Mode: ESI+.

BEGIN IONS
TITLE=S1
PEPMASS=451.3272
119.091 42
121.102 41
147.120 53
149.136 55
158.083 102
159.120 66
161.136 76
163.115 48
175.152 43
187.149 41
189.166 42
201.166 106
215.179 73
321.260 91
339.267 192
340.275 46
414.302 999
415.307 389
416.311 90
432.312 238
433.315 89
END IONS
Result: [M+H]+ of C26H43NO5; a weak lead is Glycoursodeoxycholic acid, CC(CCC(=O)NCC(=O)O)C1CCC2C3C(O)CC4CC(O)CCC4(C)C3CCC12C or something close to it. What was isolated is the M+1 isotope of that ion. RT = 4.6 min

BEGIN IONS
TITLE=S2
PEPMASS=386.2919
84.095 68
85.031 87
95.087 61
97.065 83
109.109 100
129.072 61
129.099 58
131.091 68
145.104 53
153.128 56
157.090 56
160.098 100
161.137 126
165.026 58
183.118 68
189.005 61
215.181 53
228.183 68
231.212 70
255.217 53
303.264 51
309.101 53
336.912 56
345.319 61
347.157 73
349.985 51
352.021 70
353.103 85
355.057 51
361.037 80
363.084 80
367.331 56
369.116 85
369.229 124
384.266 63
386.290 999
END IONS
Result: Tentative composition C21H40NO5+. This scan alone may not settle the call. RT = 4.7 min

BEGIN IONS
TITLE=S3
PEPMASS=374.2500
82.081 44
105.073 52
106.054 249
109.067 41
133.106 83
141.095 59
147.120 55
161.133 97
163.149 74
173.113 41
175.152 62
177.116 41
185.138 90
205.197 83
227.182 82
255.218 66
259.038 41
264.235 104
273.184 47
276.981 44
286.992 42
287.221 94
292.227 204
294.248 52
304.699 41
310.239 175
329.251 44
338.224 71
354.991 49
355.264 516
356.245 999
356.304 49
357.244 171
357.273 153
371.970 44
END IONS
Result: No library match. No formula scored well. Small ions: 163.149 C12H19+, 161.133 C12H17+. RT = 4.7 min

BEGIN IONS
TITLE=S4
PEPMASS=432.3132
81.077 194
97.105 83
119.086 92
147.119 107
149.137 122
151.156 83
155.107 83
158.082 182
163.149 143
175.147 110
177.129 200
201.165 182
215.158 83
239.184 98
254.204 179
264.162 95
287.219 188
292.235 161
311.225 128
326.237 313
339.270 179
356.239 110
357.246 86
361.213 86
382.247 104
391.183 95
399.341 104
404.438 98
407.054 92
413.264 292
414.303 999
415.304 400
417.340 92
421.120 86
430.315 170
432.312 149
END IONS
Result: Tentative composition C26H42NO4+. RT = 4.6 min

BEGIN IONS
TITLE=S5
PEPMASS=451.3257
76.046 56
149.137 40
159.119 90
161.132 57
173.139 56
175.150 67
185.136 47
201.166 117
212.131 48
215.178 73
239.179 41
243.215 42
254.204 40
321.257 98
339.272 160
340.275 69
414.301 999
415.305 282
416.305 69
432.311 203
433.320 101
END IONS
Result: [M+H]+ of C26H43NO5; probably Glycoursodeoxycholic acid, CC(CCC(=O)NCC(=O)O)C1CCC2C3C(O)CC4CC(O)CCC4(C)C3CCC12C or a near isomer. What was isolated is the M+1 isotope of that ion. RT = 4.7 min

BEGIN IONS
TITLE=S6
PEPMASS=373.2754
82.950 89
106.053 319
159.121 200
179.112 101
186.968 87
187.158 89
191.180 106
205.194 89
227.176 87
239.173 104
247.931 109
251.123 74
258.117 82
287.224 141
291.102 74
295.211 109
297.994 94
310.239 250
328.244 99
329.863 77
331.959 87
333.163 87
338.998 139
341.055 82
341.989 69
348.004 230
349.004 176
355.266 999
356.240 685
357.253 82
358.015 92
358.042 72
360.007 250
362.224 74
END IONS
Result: Tentative composition C24H37O3+. Much of the strong signal is not assigned to this ion. RT = 4.8 min

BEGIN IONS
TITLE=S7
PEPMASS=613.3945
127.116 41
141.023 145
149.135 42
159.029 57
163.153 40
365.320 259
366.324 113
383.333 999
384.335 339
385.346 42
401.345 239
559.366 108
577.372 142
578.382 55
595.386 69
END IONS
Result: [M+H]+ of C33H56O10; a weak lead is cholestane-3,7,12,25-tetrol-3-glucuronide, CC(CCCC(C)(C)O)C1CCC2C3C(O)CC4CC(OC5OC(C(=O)O)C(O)C(O)C5O)CCC4(C)C3CC(O)C12C or something close to it. Class: Steroids and steroid derivatives. RT = 4.8 min.
Annotated peaks: 159.029 C6H7O5+; 383.333 C27H43O+; 385.346 C27H45O+; 401.345 C27H45O2+; 559.366 C33H51O7+ loss of 3 H2O; 577.372 C33H53O8+ loss of 2 H2O; 595.386 C33H55O9+ loss of H2O
Possible structures for C33H56O10 [M+H]+ (probability): 0.20 cholestane-3,7,12,25-tetrol-3-glucuronide, CC(CCCC(C)(C)O)C1CCC2C3C(O)CC4CC(OC5OC(C(=O)O)C(O)C(O)C5O)CCC4(C)C3CC(O)C12C; 0.80 other

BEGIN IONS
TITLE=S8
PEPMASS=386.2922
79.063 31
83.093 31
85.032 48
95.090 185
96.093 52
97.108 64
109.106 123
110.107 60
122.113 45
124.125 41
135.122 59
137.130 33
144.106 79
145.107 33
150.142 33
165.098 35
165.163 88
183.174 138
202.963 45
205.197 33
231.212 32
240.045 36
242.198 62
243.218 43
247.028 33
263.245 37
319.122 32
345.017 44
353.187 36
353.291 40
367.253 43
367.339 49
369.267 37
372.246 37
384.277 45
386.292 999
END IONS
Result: Tentative composition C21H40NO5+. This scan alone may not settle the call. RT = 4.7 min

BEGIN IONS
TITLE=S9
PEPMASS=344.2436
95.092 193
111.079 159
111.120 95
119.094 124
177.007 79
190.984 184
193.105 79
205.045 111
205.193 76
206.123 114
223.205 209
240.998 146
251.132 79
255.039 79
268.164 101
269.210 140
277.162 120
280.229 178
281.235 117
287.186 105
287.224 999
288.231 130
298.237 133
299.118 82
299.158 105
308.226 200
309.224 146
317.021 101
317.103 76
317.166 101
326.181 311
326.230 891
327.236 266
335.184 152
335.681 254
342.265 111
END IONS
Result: Ion formula C18H34NO5+; adduct and structure open. RT = 4.8 min

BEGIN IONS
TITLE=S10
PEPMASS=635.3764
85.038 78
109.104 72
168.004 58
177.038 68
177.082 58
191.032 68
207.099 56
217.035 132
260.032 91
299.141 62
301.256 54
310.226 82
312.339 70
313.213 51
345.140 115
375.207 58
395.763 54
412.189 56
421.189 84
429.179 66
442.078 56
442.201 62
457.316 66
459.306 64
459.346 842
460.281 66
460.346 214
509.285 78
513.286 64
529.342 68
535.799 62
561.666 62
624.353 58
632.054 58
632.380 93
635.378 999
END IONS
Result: Likely formula C33H56O10 ([M+Na]+, ion C33H56NaO10+). This scan alone may not settle the call. RT = 4.8 min.
Annotated peaks: 191.032 C8H8NaO4+; 207.099 C10H16NaO3+; 217.035 C8H9O7+; 313.213 C19H30NaO2+; 429.179 C20H29O10+; 459.306 C26H44NaO5+; 635.378 C33H56NaO10+ (precursor)

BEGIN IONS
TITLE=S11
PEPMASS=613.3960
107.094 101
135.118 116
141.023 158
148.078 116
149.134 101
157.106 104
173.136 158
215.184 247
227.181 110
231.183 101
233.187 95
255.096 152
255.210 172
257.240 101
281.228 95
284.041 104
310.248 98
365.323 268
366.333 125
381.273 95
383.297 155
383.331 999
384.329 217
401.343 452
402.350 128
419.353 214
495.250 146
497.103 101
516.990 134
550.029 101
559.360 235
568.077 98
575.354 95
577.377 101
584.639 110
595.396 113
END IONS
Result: Likely formula C33H56O10 ([M+H]+, ion C33H57O10+). RT = 4.8 min

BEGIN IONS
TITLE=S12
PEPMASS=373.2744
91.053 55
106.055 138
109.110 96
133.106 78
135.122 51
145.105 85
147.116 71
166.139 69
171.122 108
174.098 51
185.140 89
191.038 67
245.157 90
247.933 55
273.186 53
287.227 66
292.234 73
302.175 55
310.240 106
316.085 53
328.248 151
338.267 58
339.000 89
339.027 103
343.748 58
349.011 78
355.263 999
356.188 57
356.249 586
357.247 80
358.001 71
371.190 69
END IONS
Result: Tentative composition C24H37O3+. RT = 4.8 min

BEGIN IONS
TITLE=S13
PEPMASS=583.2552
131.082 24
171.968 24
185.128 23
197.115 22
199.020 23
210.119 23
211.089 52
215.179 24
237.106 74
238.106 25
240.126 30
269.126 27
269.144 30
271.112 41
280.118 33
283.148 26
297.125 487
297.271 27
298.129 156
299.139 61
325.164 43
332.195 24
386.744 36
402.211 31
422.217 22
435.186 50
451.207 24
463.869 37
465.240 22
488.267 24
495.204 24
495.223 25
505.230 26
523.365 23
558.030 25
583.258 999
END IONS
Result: Likely formula C33H34N4O6 ([M+H]+, ion C33H35N4O6+). RT = 4.7 min.
Annotated peaks: 131.082 C5H11N2O2+; 185.128 C9H17N2O2+; 215.179 C16H23+; 269.144 C8H21N4O6+; 271.112 C20H15O+; 280.118 C14H18NO5+; 283.148 C22H19+; 299.139 C17H19N2O3+; 435.186 C32H23N2+; 495.204 C29H27N4O4+ loss of C4H8O2; 495.223 C26H31N4O6+ loss of C7H4; 505.230 C29H33N2O6+ loss of C4H2N2; 583.258 C33H35N4O6+ (precursor)

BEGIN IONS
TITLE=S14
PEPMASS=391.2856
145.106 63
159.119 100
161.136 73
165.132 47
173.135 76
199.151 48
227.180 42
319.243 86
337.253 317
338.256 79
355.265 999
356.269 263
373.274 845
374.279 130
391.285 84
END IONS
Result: [M+H-H2O]+ of C24H40O5; probably cholic acid, CC(CCC(=O)O)C1CCC2C3C(O)CC4CC(O)CCC4(C)C3CC(O)C12C or a near isomer. Class: Steroids and steroid derivatives. RT = 4.9 min.
Annotated peaks: 227.180 C17H23+; 319.243 C24H31+ loss of H8O4; 337.253 C24H33O+ loss of 3 H2O; 355.265 C24H35O2+ loss of 2 H2O; 373.274 C24H37O3+ loss of H2O; 391.285 C24H39O4+ (precursor)
Possible structures (probability): 0.35 cholic acid, CC(CCC(=O)O)C1CCC2C3C(O)CC4CC(O)CCC4(C)C3CC(O)C12C as [M+H-H2O]+; 0.04 CC(CCC(=O)O)C1CCC2C3CCC4CC(O)CCC4(C)C34OC4CC12C as [M+H]+; 0.04 3beta-Hydroxy-11-oxo-5beta-cholan-24-oic Acid, CC(CCC(=O)O)C1CCC2C3CCC4CC(O)CCC4(C)C3C(=O)CC12C as [M+H]+; 0.04 CC(CCC(=O)O)C1CCC2C3C(O)CC4CC(O)CCC4(C)C3C(O)CC12C as [M+H-H2O]+; 0.04 3alpha,12alpha,15alpha-Trihydroxy-5beta-cholan-24-oic Acid, CC(CCC(=O)O)C1CC(O)C2C3CCC4CC(O)CCC4(C)C3CC(O)C12C as [M+H-H2O]+; 0.49 other

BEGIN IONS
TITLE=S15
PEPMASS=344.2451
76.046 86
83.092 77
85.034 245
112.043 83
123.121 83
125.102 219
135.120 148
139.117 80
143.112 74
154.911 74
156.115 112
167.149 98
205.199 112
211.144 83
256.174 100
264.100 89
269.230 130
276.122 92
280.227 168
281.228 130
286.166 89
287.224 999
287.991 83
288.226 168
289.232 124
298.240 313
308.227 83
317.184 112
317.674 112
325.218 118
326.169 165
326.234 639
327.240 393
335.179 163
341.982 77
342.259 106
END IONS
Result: Tentative composition C18H34NO5+. RT = 4.8 min.
Annotated peaks: 280.227 C17H30NO2+ loss of CH2O2 + H2O; 286.166 C14H24NO5+ loss of C4H10; 287.224 C16H31O4+ loss of C2H3NO; 298.240 C17H32NO3+ loss of CH2O2; 326.234 C18H32NO4+ loss of H2O

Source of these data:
Species: Homo sapiens
Acquired on: impact
Study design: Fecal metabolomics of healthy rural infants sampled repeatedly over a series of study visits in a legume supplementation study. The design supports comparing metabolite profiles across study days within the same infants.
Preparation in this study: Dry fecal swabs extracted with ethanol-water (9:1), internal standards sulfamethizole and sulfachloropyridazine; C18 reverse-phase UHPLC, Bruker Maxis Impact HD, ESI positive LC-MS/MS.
Clinical group: healthy
Method: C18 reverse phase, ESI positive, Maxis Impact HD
Material: feces
Time: day 12
Extract: ethanol-water (9:1)
Study: Malawi Legume Study
